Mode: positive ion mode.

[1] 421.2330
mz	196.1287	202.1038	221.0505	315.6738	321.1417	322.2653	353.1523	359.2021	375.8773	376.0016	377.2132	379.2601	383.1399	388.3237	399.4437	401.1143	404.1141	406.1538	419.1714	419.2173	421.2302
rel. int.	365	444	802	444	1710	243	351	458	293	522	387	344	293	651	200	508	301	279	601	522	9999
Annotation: Tri(butoxyethyl)phosphate, CCCCOCCOP(=O)(OCCOCCCC)OCCOCCCC or a close isomer (C18H39O7P, [M+Na]+). tR 364 s.

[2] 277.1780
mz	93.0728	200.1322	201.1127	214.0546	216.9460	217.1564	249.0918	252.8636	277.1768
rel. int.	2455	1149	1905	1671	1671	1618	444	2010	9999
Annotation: Ion formula probably C15H26NaO3+. This scan alone may not settle the call. tR 364 s.

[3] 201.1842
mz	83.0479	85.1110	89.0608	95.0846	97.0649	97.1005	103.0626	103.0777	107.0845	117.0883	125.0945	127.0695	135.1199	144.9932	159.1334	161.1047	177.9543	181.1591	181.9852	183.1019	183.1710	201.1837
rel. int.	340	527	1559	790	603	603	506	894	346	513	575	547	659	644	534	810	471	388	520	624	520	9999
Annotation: C12H25O2+; most likely C12H24O2 as [M+H]+. No structure assigned. tR 372 s.

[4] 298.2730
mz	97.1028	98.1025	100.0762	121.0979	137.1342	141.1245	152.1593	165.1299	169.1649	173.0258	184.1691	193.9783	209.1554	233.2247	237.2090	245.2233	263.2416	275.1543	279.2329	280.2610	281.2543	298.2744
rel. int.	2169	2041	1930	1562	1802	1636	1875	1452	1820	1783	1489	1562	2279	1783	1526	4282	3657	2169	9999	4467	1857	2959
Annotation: Ion formula probably C18H36NO2+. Some main peaks are unassigned, so the spectrum may be mixed. tR 373 s.

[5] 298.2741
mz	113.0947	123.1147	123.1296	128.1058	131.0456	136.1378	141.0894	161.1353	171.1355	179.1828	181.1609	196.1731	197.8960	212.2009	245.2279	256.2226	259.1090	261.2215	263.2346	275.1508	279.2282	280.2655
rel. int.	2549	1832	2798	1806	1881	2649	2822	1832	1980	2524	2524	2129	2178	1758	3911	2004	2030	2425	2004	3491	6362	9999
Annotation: Ion formula C18H36NO2+; adduct and structure open. Some main peaks are unassigned, so the spectrum may be mixed. tR 374 s.

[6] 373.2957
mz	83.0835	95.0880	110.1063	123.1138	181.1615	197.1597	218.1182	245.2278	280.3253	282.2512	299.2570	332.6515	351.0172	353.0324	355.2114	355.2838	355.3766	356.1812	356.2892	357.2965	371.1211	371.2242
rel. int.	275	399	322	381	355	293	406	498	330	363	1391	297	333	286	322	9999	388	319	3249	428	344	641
label	-	-	-	-	-	-	-	C18H29+	-	-	C18H35O3+ (C3H6O2 lost)	-	-	-	-	C21H39O4+ (H2O lost)	-	-	-	-	-	-
Annotation: C21H41O5+; most likely C21H40O5 as [M+H]+. No structure assigned. tR 375 s.

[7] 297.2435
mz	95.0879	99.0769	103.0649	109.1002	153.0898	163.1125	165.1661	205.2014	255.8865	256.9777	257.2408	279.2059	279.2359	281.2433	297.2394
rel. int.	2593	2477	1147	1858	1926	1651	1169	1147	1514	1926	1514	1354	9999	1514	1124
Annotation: C18H33O3+; most likely C18H32O3 as [M+H]+. No structure assigned. tR 375 s.

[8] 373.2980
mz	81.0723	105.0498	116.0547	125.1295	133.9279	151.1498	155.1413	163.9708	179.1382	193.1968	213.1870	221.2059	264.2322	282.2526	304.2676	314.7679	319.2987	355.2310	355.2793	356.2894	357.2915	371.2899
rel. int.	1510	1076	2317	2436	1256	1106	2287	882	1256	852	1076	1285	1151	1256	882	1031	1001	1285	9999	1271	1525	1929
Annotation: Ion formula C21H41O5+; adduct and structure open. This scan alone may not settle the call. Some main peaks are unassigned, so the spectrum may be mixed. tR 377 s.

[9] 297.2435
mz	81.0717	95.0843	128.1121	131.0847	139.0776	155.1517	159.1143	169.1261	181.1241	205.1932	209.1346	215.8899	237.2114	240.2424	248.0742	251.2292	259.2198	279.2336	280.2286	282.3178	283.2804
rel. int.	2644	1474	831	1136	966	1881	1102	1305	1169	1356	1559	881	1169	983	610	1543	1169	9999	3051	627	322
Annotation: Ion formula C18H33O3+; adduct and structure open. This scan alone may not settle the call. tR 378 s.

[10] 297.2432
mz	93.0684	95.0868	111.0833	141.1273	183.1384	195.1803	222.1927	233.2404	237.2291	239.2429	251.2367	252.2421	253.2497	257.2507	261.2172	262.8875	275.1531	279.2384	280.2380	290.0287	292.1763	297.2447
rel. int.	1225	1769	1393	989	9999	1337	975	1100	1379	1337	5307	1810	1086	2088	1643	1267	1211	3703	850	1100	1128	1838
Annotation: C18H33O3+; most likely C18H32O3 as [M+H]+. No structure assigned. tR 380 s.

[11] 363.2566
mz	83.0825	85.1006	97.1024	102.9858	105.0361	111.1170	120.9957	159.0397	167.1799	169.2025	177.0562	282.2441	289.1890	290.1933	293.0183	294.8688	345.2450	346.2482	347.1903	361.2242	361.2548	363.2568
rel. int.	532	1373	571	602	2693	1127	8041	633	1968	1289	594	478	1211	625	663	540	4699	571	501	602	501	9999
label	-	C6H13+	-	C3H3O2S+	C4H9OS+	C8H15+	C3H5O3S+	-	C12H23+	-	-	-	-	-	-	-	C19H37O3S+ (H2O lost)	-	-	-	-	-
Annotation: Ion formula probably C19H39O4S+. tR 381 s.
Structure candidates for C19H38O4S [M+H]+, most likely first: 3-hexadecylsulfonylpropanoic acid, CCCCCCCCCCCCCCCCS(=O)(=O)CCC(=O)O (15%) | 2,3-dihydroxypropyl 2-tetradecylsulfanylacetate, CCCCCCCCCCCCCCSCC(=O)OCC(O)CO (4%) | 2-[(E)-hex-1-enyl]tridecyl hydrogen sulfate, CCCCC=CC(CCCCCCCCCCC)COS(=O)(=O)O (4%) | none of these (77%)

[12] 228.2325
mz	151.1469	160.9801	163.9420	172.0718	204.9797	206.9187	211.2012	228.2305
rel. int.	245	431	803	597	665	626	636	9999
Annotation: Ion formula probably C14H30NO+. This scan alone may not settle the call. tR 383 s.

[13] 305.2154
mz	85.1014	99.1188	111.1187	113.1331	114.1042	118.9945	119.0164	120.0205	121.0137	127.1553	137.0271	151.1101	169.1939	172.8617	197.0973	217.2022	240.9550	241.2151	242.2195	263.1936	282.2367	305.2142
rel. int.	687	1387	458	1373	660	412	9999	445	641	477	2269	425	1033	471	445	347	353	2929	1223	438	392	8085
label	C6H13+	-	-	C8H17+	-	-	C4H7O2S+	-	-	-	C4H9O3S+	-	C12H25+	-	-	-	-	C15H29O2+ (CH4OS lost)	-	-	-	C16H33O3S+ (precursor)
Annotation: C16H33O3S+; most likely C16H32O3S as [M+H]+. No structure assigned. tR 385 s.

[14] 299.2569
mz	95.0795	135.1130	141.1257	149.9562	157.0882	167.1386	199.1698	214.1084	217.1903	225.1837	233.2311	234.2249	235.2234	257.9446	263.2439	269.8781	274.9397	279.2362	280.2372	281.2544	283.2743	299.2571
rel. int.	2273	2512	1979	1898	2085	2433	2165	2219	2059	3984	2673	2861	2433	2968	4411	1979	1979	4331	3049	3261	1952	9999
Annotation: Ion formula C18H35O3+; adduct and structure open. This scan alone may not settle the call. Some main peaks are unassigned, so the spectrum may be mixed. tR 386 s.

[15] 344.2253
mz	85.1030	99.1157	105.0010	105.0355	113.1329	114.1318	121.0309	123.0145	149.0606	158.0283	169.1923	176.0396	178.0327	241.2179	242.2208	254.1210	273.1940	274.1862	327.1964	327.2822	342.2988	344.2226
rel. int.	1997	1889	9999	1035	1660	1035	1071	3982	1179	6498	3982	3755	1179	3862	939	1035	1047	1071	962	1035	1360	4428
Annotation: Ion formula probably C18H34NO3S+. This scan alone may not settle the call. tR 388 s.

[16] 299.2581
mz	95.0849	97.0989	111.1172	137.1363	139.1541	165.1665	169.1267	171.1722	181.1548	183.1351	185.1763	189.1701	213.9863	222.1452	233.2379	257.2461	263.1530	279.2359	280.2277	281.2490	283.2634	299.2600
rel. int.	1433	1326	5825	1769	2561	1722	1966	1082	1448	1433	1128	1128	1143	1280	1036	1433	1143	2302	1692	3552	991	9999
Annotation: Ion formula C18H35O3+; adduct and structure open. Some main peaks are unassigned, so the spectrum may be mixed. tR 388 s.

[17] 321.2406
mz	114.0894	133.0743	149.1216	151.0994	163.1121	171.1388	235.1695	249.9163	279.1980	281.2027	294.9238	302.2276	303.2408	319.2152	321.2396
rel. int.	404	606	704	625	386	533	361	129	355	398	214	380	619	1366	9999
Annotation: Ion formula probably C20H33O3+. This scan alone may not settle the call. tR 388 s.

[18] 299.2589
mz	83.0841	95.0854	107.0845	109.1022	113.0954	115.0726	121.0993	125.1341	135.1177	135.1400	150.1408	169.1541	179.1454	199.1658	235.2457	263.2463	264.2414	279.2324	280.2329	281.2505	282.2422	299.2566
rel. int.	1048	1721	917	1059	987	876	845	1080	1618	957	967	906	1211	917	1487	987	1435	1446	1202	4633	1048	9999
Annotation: Ion formula C18H35O3+; adduct and structure open. tR 390 s.

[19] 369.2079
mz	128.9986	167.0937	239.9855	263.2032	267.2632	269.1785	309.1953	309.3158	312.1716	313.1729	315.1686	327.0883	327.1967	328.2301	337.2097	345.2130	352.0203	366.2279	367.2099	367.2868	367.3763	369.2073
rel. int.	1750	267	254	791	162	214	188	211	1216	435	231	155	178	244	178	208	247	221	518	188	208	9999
label	C3H6NaO2S+	-	-	C14H31O2S+	-	-	-	-	-	-	-	-	C16H32NaO3S+ (C2H2O lost)	-	-	-	-	-	-	-	-	C18H34NaO4S+ (precursor)
Annotation: Ion formula probably C18H34NaO4S+. This ion alone may not settle the call. tR 390 s.

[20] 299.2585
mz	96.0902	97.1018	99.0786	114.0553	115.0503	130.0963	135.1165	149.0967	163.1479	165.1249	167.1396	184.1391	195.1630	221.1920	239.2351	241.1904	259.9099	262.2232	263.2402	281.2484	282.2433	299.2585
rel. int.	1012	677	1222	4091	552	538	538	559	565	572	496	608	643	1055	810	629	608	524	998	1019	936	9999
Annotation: Ion formula probably C18H35O3+. tR 391 s.

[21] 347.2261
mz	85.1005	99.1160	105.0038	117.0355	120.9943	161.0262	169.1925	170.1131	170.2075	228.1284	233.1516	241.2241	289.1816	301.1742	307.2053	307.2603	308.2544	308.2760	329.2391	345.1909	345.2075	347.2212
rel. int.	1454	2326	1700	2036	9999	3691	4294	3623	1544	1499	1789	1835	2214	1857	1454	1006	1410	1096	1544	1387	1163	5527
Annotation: Fragments with one fitting formula: 99.1160 C7H15+, 85.1005 C6H13+. Formula: undetermined. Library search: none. tR 391 s.

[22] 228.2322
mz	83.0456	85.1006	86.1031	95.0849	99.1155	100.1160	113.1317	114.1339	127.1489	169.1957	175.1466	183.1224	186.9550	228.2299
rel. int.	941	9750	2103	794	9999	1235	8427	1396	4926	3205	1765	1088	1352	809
label	-	C6H13+	-	C7H11+	-	-	C8H17+	-	C9H19+	C12H25+ (C2H5NO lost)	-	-	-	C14H30NO+ (precursor)
Annotation: Ion formula C14H30NO+; adduct and structure open. This scan alone may not settle the call. tR 391 s.

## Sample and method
Species: Homo sapiens
Acquired on: maXis
Method: C18 reverse phase, ESI positive, maXis
Material: saliva
Clinical group: healthy, caries free
Dentition stage: Primary
Extract: methanol-water (4:1)
Title: Children Saliva
Keywords: Saliva Childhood Caries Health
